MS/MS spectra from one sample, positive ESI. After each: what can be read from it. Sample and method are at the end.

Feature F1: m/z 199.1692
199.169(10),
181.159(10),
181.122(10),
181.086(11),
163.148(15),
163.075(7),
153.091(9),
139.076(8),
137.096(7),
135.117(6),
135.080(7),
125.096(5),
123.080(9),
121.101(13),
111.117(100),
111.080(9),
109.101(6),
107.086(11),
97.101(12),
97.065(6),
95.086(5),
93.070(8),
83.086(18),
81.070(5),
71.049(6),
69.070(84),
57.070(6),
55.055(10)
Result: Likely formula C12H22O2 ([M+H]+, ion C12H23O2+). Retention time: 431 s.
Peak formulas, by exact mass: 55.055: C4H7+ loss of C8H16O2 | 57.070: C4H9+ loss of C8H14O2 | 69.070: C5H9+ loss of C7H14O2 | 71.049: C4H7O+ loss of C8H16O | 81.070: C6H9+ loss of C6H14O2 | 83.086: C6H11+ loss of C6H12O2 | 93.070: C7H9+ loss of C5H14O2 | 95.086: C7H11+ loss of C5H12O2 | 97.065: C6H9O+ loss of C6H14O | 97.101: C7H13+ loss of C5H10O2 | 107.086: C8H11+ loss of C4H12O2 | 109.101: C8H13+ loss of C4H10O2 | 111.080: C7H11O+ loss of C5H12O | 111.117: C8H15+ loss of C4H8O2 | 125.096: C8H13O+ loss of C4H10O | 135.117: C10H15+ loss of C2H8O2 | 137.096: C9H13O+ loss of C3H10O | 163.148: C12H19+ loss of 2 H2O | 181.159: C12H21O+ loss of H2O | 199.169: C12H23O2+ precursor

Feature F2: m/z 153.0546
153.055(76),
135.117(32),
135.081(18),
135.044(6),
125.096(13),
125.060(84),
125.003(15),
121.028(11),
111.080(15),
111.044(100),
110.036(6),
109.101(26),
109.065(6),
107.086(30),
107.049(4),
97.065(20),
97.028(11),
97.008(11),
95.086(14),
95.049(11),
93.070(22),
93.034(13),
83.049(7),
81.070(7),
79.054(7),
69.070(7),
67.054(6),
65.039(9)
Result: Likely formula C8H8O3 ([M+H]+, ion C8H9O3+). Retention time: 431 s.
Peak formulas, by exact mass: 65.039: C5H5+ loss of C3H4O3 | 67.054: C5H7+ loss of C3H2O3 | 69.070: C5H9+ loss of C3O3 | 79.054: C6H7+ loss of C2H2O3 | 81.070: C6H9+ loss of C2O3 | 83.049: C5H7O+ loss of C3H2O2 | 93.034: C6H5O+ loss of C2H4O2 | 95.049: C6H7O+ loss of C2H2O2 | 97.028: C5H5O2+ loss of C3H4O | 97.065: C6H9O+ loss of C2O2 | 107.049: C7H7O+ loss of CH2O2 | 109.065: C7H9O+ loss of CO2 | 111.044: C6H7O2+ loss of C2H2O | 121.028: C7H5O2+ loss of CH4O | 125.060: C7H9O2+ loss of CO | 135.044: C8H7O2+ loss of H2O | 153.055: C8H9O3+ precursor

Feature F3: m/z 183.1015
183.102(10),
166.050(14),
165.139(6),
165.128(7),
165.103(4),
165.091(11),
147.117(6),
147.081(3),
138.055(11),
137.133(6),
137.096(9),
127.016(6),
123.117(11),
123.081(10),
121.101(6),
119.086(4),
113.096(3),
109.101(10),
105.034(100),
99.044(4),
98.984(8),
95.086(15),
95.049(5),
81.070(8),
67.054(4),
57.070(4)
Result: Likely formula C10H14O3 ([M+H]+, ion C10H15O3+). Retention time: 435 s.
Peak formulas, by exact mass: 67.054: C5H7+ loss of C5H8O3 | 81.070: C6H9+ loss of C4H6O3 | 95.049: C6H7O+ loss of C4H8O2 | 95.086: C7H11+ loss of C3H4O3 | 105.034: C7H5O+ loss of C3H10O2 | 109.101: C8H13+ loss of C2H2O3 | 123.081: C8H11O+ loss of C2H4O2 | 137.096: C9H13O+ loss of CH2O2 | 165.091: C10H13O2+ loss of H2O | 183.102: C10H15O3+ precursor

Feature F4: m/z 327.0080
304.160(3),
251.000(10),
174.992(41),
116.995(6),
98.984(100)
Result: Best ion formula, uncertain: C9H19Cl3O4P+. Retention time: 424 s.
Chance of each structure for C9H18Cl3O4P [M+H]+: Tris(2-chloropropyl) phosphate, CC(Cl)COP(=O)(OCC(C)Cl)OCC(C)Cl, p=19% | Tris(1-chloro-2-propyl)phosphate, CC(CCl)OP(=O)(OC(C)CCl)OC(C)CCl, p=17% | bis(1-chloropropan-2-yl) 2-chloropropyl phosphate, CC(Cl)COP(=O)(OC(C)CCl)OC(C)CCl, p=6% | 1-chloropropan-2-yl bis(2-chloropropyl) phosphate, CC(Cl)COP(=O)(OCC(C)Cl)OC(C)CCl, p=4% | Tris(3-chloropropyl) phosphate, O=P(OCCCCl)(OCCCCl)OCCCCl, p=4% | not listed, p=50%

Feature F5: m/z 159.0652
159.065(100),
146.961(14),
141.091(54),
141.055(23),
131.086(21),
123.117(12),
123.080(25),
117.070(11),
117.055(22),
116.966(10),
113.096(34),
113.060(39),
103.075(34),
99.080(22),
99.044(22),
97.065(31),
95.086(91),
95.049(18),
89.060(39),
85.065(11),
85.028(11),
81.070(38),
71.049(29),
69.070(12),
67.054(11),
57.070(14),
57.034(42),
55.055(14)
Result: Likely formula C7H10O4 ([M+H]+, ion C7H11O4+). Retention time: 429 s.
Peak formulas, by exact mass: 55.055: C4H7+ loss of C3H4O4 | 57.034: C3H5O+ loss of C4H6O3 | 57.070: C4H9+ loss of C3H2O4 | 67.054: C5H7+ loss of C2H4O4 | 69.070: C5H9+ loss of C2H2O4 | 71.049: C4H7O+ loss of C3H4O3 | 81.070: C6H9+ loss of CH2O4 | 85.028: C4H5O2+ loss of C3H6O2 | 85.065: C5H9O+ loss of C2H2O3 | 89.060: C4H9O2+ loss of C3H2O2 | 95.049: C6H7O+ loss of CH2O2 + H2O | 97.065: C6H9O+ loss of CH2O3 | 99.044: C5H7O2+ loss of C2H4O2 | 103.075: C5H11O2+ loss of C2O2 | 113.060: C6H9O2+ loss of CH2O2 | 117.055: C5H9O3+ loss of C2H2O | 141.055: C7H9O3+ loss of H2O | 159.065: C7H11O4+ precursor

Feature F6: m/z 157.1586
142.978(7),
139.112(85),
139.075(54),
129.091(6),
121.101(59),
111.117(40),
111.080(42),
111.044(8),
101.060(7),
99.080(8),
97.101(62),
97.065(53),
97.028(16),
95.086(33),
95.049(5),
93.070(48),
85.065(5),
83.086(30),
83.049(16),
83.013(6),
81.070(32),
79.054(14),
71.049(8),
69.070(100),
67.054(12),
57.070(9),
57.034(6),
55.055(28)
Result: Likely formula C10H20O ([M+H]+, ion C10H21O+). Retention time: 427 s.

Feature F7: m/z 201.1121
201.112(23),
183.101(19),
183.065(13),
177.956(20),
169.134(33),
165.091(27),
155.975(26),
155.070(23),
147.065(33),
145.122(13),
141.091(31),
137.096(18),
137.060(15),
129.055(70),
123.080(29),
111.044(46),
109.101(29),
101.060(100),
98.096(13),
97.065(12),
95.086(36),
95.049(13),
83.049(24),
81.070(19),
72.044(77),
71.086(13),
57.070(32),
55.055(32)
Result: Possibly a dimer of the ion at 101.060. Losses from the precursor: 2 H2O to 165.091, C2H6O to 155.070, C2H4O2 to 141.091, C6H10O4 to 55.055. Low-mass fragments fit 155.070 C8H11O3+, 147.065 C6H11O4+, 145.122 C8H17O2+, 141.091 C8H13O2+, 137.096 C9H13O+, 129.055 C6H9O3+, 123.080 C8H11O+, 111.044 C6H7O2+, 109.101 C8H13+, 101.060 C5H9O2+, 98.096 C6H12N+, 97.065 C6H9O+, 95.086 C7H11+, 95.049 C6H7O+, 83.049 C5H7O+, 81.070 C6H9+, 71.086 C5H11+, 57.070 C4H9+, 55.055 C4H7+. Retention time: 425 s.

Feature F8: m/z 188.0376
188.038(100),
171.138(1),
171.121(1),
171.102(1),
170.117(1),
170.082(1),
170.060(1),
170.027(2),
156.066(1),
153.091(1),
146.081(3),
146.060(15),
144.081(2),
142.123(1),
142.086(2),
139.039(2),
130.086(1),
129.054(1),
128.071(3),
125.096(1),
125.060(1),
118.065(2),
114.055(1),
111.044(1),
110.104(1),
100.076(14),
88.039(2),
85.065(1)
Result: Losses from the precursor: H2O to 170.027. Low-mass fragments fit 156.066 C7H10NO3+, 139.039 C7H7O3+, 129.054 C6H9O3+, 128.071 C6H10NO2+, 125.060 C7H9O2+, 114.055 C5H8NO2+, 111.044 C6H7O2+, 100.076 C5H10NO+, 88.039 C3H6NO2+. Retention time: 429 s.

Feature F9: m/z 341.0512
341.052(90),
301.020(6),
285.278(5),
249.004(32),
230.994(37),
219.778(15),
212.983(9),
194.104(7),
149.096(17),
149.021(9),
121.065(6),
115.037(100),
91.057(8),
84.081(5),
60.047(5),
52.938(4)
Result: Tentatively O=S(=O)(O)CC1OC(OCC(O)CO)C(O)C(O)C1O or a related isomer (C9H18O10S, [M+Na]+). Retention time: 425 s.
Peak formulas, by exact mass: 91.057: C4H11S+ | 115.037: C3H8NaO3+ | 121.065: C8H9O+ | 249.004: C6H10NaO7S+ loss of C3H8O3 | 301.020: C6H14NaO10S+ loss of C3H4 | 341.052: C9H18NaO10S+ precursor
Chance of each structure for C9H18O10S [M+Na]+: O=S(=O)(O)CC1OC(OCC(O)CO)C(O)C(O)C1O, p=68% | O=S(=O)(O)CC1OC(OC(CO)CO)C(O)C(O)C1O, p=13% | not listed, p=19%

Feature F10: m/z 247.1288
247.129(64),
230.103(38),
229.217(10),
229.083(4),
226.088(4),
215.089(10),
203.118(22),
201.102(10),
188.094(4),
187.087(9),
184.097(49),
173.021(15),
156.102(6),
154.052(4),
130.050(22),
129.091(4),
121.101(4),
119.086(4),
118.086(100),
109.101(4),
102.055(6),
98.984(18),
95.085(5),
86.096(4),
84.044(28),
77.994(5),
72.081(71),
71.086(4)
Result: Tentatively gamma-glutamylvaline, CC(C)C(NC(=O)CCC(N)C(=O)O)C(=O)O (C10H18N2O5, [M+H]+). Retention time: 435 s.
Peak formulas, by exact mass: 72.081: C4H10N+ loss of C6H9NO5 | 84.044: C4H6NO+ loss of C6H13NO4 | 95.085: C7H11+ loss of C3H8N2O5 | 102.055: C4H8NO2+ loss of C6H11NO3 | 109.101: C8H13+ loss of C2H6N2O5 | 118.086: C5H12NO2+ loss of C5H7NO3 | 119.086: C9H11+ loss of CH8N2O5 | 130.050: C5H8NO3+ loss of C5H11NO2 | 156.102: C8H14NO2+ loss of C2H5NO3 | 184.097: C9H14NO3+ loss of CH5NO2 | 230.103: C10H16NO5+ loss of NH3 | 247.129: C10H19N2O5+ precursor
Chance of each structure for C10H18N2O5 [M+H]+: gamma-glutamylvaline, CC(C)C(NC(=O)CCC(N)C(=O)O)C(=O)O, p=67% | 2-amino-5-[[(1S)-1-carboxybutyl]amino]-5-oxopentanoic acid, CCCC(NC(=O)CCC(N)C(=O)O)C(=O)O, p=4% | not listed, p=29%

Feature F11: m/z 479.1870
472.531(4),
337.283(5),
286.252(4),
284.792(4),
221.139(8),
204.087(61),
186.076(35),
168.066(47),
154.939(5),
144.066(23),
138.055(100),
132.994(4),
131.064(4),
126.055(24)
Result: [M+H-H2O]+ of C19H32N2O13; probably (NAG)(NAM)-None, CC(=O)NC1C(OC2C(CO)OC(O)C(NC(C)=O)C2OC(C)C(=O)O)OC(CO)C(O)C1O or a near isomer. Likely class: Organooxygen compounds. Retention time: 433 s.
Peak formulas, by exact mass: 126.055: C6H8NO2+ | 138.055: C7H8NO2+ | 144.066: C6H10NO3+ | 168.066: C8H10NO3+ | 186.076: C8H12NO4+ | 204.087: C8H14NO5+ | 221.139: C10H21O5+
Chance of each structure: (NAG)(NAM)-None, CC(=O)NC1C(OC2C(CO)OC(O)C(NC(C)=O)C2OC(C)C(=O)O)OC(CO)C(O)C1O as [M+H-H2O]+, p=48% | (NAG)(anNAM)-None, CC(=O)NC1C(OC2C3COC(O3)C(NC(C)=O)C2OC(C)C(=O)O)OC(CO)C(O)C1O as [M+H]+, p=7% | beta-MurNAc-(1->4)-GlcpNAc, CC(=O)NC1C(O)OC(CO)C(OC2OC(CO)C(O)C(OC(C)C(=O)O)C2NC(C)=O)C1O as [M+H-H2O]+, p=7% | CC(=O)NC1C(OC(=O)C(C)OC2C(O)C(CO)OC(O)C2NC(C)=O)OC(CO)C(O)C1O as [M+H-H2O]+, p=3% | not listed, p=35%

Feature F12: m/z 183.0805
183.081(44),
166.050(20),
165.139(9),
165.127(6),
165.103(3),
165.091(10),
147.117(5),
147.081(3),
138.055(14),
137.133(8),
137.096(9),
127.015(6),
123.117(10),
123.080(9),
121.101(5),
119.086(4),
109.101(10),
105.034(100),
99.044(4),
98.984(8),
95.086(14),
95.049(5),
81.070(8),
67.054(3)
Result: Tentatively Benzophenone, O=C(c1ccccc1)c1ccccc1 or a related isomer (C13H10O, [M+H]+). Retention time: 433 s.
Peak formulas, by exact mass: 95.049: C6H7O+ loss of C7H4 | 105.034: C7H5O+ loss of C6H6 | 183.081: C13H11O+ precursor
Chance of each structure for C13H10O [M+H]+: Benzophenone, O=C(c1ccccc1)c1ccccc1, p=31% | not listed, p=69%

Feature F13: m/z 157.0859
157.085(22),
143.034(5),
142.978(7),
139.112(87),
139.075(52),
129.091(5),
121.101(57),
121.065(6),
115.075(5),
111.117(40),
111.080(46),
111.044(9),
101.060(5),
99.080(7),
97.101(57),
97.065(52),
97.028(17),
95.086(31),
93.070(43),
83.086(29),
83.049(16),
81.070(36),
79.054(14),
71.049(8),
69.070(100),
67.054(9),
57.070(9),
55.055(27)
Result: Likely formula C8H12O3 ([M+H]+, ion C8H13O3+). Retention time: 429 s.
Peak formulas, by exact mass: 55.055: C4H7+ loss of C4H6O3 | 57.070: C4H9+ loss of C4H4O3 | 67.054: C5H7+ loss of C3H6O3 | 69.070: C5H9+ loss of C3H4O3 | 71.049: C4H7O+ loss of C4H6O2 | 79.054: C6H7+ loss of C2H6O3 | 81.070: C6H9+ loss of C2H4O3 | 83.049: C5H7O+ loss of C3H6O2 | 83.086: C6H11+ loss of C2H2O3 | 93.070: C7H9+ loss of CH2O2 + H2O | 95.086: C7H11+ loss of CH2O3 | 97.028: C5H5O2+ loss of C3H8O | 97.065: C6H9O+ loss of C2H4O2 | 99.080: C6H11O+ loss of C2H2O2 | 101.060: C5H9O2+ loss of C3H4O | 111.044: C6H7O2+ loss of C2H6O | 111.080: C7H11O+ loss of CH2O2 | 115.075: C6H11O2+ loss of C2H2O | 121.065: C8H9O+ loss of 2 H2O | 129.091: C7H13O2+ loss of CO | 139.075: C8H11O2+ loss of H2O | 157.085: C8H13O3+ precursor

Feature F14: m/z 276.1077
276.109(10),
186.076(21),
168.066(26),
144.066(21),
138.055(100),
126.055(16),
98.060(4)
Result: [M+H-H2O]+ of C11H19NO8, probably N-Acetylmuramic Acid, CC(=O)NC1C(O)OC(CO)C(O)C1OC(C)C(=O)O. Likely class: Organooxygen compounds. Retention time: 427 s.
Peak formulas, by exact mass: 98.060: C5H8NO+ loss of C6H10O6 | 126.055: C6H8NO2+ loss of C5H10O5 | 138.055: C7H8NO2+ loss of C4H10O5 | 144.066: C6H10NO3+ loss of C5H8O4 | 168.066: C8H10NO3+ loss of C3H8O4 | 186.076: C8H12NO4+ loss of C3H6O3 | 276.109: C11H18NO7+ precursor
Chance of each structure: N-Acetylmuramic Acid, CC(=O)NC1C(O)OC(CO)C(O)C1OC(C)C(=O)O as [M+H-H2O]+, p=77% | CC(O)=NC1C2OCC(O2)C(O)C1OC(C)C(=O)O as [M+H]+, p=13% | not listed, p=10%

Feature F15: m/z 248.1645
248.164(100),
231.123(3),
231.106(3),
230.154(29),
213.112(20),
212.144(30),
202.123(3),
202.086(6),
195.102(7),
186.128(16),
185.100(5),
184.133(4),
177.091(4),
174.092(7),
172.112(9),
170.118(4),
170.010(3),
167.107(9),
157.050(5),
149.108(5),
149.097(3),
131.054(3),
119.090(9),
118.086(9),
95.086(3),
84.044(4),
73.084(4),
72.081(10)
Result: Likely formula C15H21NO2 ([M+H]+, ion C15H22NO2+). Retention time: 423 s.
Peak formulas, by exact mass: 72.081: C4H10N+ loss of C11H12O2 | 84.044: C4H6NO+ loss of C11H16O | 95.086: C7H11+ loss of C8H11NO2 | 118.086: C5H12NO2+ loss of C10H10 | 149.097: C10H13O+ loss of C5H9NO | 167.107: C10H15O2+ loss of C5H7N | 170.118: C9H16NO2+ loss of C6H6 | 172.112: C12H14N+ loss of C3H8O2 | 174.092: C11H12NO+ loss of C4H10O | 177.091: C11H13O2+ loss of C4H9N | 184.133: C10H18NO2+ loss of C5H4 | 186.128: C13H16N+ loss of C2H6O2 | 202.123: C13H16NO+ loss of C2H6O | 212.144: C15H18N+ loss of 2 H2O | 230.154: C15H20NO+ loss of H2O | 248.164: C15H22NO2+ precursor

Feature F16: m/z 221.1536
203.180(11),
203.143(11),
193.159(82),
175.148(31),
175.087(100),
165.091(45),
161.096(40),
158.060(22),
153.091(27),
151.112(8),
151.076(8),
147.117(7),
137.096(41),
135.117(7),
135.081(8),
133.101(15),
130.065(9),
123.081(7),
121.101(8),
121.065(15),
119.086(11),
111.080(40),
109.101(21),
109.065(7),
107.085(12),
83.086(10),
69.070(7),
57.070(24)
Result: Likely formula C14H20O2 ([M+H]+, ion C14H21O2+). Retention time: 432 s.
Peak formulas, by exact mass: 57.070: C4H9+ loss of C10H12O2 | 69.070: C5H9+ loss of C9H12O2 | 83.086: C6H11+ loss of C8H10O2 | 107.085: C8H11+ loss of C6H10O2 | 109.065: C7H9O+ loss of C7H12O | 109.101: C8H13+ loss of C6H8O2 | 111.080: C7H11O+ loss of C7H10O | 119.086: C9H11+ loss of C5H10O2 | 121.065: C8H9O+ loss of C6H12O | 123.081: C8H11O+ loss of C6H10O | 133.101: C10H13+ loss of C4H8O2 | 135.081: C9H11O+ loss of C5H10O | 135.117: C10H15+ loss of C4H6O2 | 137.096: C9H13O+ loss of C5H8O | 147.117: C11H15+ loss of C3H6O2 | 151.076: C9H11O2+ loss of C5H10 | 151.112: C10H15O+ loss of C4H6O | 153.091: C9H13O2+ loss of C5H8 | 161.096: C11H13O+ loss of C3H8O | 165.091: C10H13O2+ loss of C4H8 | 175.148: C13H19+ loss of CH2O2 | 193.159: C13H21O+ loss of CO | 203.143: C14H19O+ loss of H2O
Chance of each structure for C14H20O2 [M+H]+: 2,6-Di-tert-butyl-1,4-benzoquinone, CC(C)(C)C1=CC(=O)C=C(C(C)(C)C)C1=O, p=16% | 3,5-Di-tert-butyl-o-benzoquinone, CC(C)(C)C1=CC(=O)C(=O)C(C(C)(C)C)=C1, p=7% | CC(C)(C)C1=CC(=O)C(C(C)(C)C)=CC1=O, p=5% | not listed, p=72%

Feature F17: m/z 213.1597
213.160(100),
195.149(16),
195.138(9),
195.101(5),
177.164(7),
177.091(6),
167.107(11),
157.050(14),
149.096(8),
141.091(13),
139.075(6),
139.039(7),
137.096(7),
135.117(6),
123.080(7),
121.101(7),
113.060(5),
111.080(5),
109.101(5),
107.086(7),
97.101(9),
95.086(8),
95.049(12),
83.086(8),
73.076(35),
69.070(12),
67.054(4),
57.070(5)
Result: Best ion formula, uncertain: C11H21N2O2+. Retention time: 433 s.
Peak formulas, by exact mass: 57.070: C4H9+ loss of C7H12N2O2 | 67.054: C5H7+ loss of C6H14N2O2 | 69.070: C5H9+ loss of C6H12N2O2 | 73.076: C3H9N2+ loss of C8H12O2 | 83.086: C6H11+ loss of C5H10N2O2 | 95.049: C6H7O+ loss of C5H14N2O | 95.086: C7H11+ loss of C4H10N2O2 | 97.101: C7H13+ loss of C4H8N2O2 | 107.086: C8H11+ loss of C3H10N2O2 | 109.101: C8H13+ loss of C3H8N2O2 | 111.080: C7H11O+ loss of C4H10N2O | 113.060: C6H9O2+ loss of C5H12N2 | 123.080: C8H11O+ loss of C3H10N2O | 135.117: C10H15+ loss of CH6N2O2 | 137.096: C9H13O+ loss of C2H8N2O | 139.075: C8H11O2+ loss of C3H10N2 | 141.091: C8H13O2+ loss of C3H8N2 | 149.096: C10H13O+ loss of CH8N2O | 167.107: C10H15O2+ loss of CH6N2 | 195.149: C11H19N2O+ loss of H2O | 213.160: C11H21N2O2+ precursor

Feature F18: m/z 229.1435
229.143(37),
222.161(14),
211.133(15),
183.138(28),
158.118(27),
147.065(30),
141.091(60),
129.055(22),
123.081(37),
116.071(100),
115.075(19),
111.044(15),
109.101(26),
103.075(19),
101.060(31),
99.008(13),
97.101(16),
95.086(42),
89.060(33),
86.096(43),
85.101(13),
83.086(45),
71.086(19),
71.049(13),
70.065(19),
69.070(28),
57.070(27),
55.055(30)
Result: Losses from the precursor: H2O to 211.133, CH2O2 to 183.138, C5H8O4 to 97.101, C6H10O4 to 83.086. Low-mass fragments fit 158.118 C8H16NO2+, 147.065 C6H11O4+, 141.091 C8H13O2+, 129.055 C6H9O3+, 123.081 C8H11O+, 115.075 C6H11O2+, 111.044 C6H7O2+, 109.101 C8H13+, 103.075 C5H11O2+, 101.060 C5H9O2+, 99.008 C4H3O3+, 97.101 C7H13+, 95.086 C7H11+, 89.060 C4H9O2+, 86.096 C5H12N+, 85.101 C6H13+, 83.086 C6H11+, 71.086 C5H11+, 71.049 C4H7O+, 70.065 C4H8N+, 69.070 C5H9+, 57.070 C4H9+, 55.055 C4H7+. Often a marker: 89.060 (polyethylene glycol unit), 86.096 (leucine or isoleucine immonium), 70.065 (proline immonium); isomers are possible. Retention time: 424 s.

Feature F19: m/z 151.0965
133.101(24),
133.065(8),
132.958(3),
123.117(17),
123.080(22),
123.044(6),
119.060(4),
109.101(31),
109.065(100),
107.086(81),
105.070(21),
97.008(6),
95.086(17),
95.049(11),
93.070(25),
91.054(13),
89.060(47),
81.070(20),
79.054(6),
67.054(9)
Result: Likely formula C6H14O4 ([M+H]+, ion C6H15O4+). Much of the strong signal is not assigned to this ion. Retention time: 424 s.

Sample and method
Listed for the study as a whole: Synechococcus, environmental samples
Acquired on: Q Exactive HF
Preparation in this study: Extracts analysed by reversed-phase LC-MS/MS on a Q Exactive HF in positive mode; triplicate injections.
Method: positive mode LC-MS/MS, Q Exactive HF
Material: algae extract
Study: DOM Interlab-LCMS 2021 - Lab24
Keywords: InterLab Study, DOM
